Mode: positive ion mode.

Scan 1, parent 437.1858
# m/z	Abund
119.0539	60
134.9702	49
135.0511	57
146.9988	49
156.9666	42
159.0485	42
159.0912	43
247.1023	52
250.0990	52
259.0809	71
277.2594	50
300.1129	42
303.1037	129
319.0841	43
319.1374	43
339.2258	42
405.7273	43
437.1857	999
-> Fragments with one fitting formula: 159.0912 C10H11N2+. It comes off at 4.6 min.

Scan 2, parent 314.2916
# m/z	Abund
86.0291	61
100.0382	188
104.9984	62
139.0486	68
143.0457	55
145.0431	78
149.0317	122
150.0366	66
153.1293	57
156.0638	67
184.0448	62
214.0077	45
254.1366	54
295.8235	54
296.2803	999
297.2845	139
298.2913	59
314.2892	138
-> Precursor loses H2O to 296.2803. It comes off at 5.0 min.

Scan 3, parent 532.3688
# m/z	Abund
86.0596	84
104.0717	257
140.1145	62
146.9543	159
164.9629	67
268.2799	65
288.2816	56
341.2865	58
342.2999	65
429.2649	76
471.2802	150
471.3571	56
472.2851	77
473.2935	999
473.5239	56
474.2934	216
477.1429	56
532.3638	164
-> Precursor loses C3H9N to 473.2935. Fragments with one fitting formula: 104.0717 C4H10NO2+, 86.0596 C4H8NO+. It comes off at 5.8 min.

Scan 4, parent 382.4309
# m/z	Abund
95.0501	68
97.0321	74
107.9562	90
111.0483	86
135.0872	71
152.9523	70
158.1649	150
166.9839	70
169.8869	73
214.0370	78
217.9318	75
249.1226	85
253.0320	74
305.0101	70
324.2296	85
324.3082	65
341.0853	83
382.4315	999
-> Fragments with one fitting formula: 158.1649 C8H20N3+, 95.0501 C6H7O+. It comes off at 6.5 min.

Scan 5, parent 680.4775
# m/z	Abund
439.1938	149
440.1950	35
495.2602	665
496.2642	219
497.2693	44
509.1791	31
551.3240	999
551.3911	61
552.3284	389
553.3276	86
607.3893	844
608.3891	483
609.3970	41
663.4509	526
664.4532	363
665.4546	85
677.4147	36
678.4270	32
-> Assigned ions: 663.4509 C42H64O4P+, 608.3891 C37H55NO4P+, 607.3893 C38H56O4P+. Ion formula probably C42H67NO4P+. It comes off at 6.8 min.

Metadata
Organism or sample type: Homo sapiens
MS platform: maXis
Study design: Cross-sectional and some longitudinal sputum samples from adult patients were profiled by untargeted LC-MS/MS to relate sputum metabolome to disease severity and microbiome. Samples were extracted with ethyl acetate/methanol and with ethanol.
Preparation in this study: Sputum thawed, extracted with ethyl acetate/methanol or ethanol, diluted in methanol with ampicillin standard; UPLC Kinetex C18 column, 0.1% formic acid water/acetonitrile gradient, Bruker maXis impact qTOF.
Material: sputum
Method: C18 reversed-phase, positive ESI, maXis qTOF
Dataset: Cross Sectional CF Sputum Samples
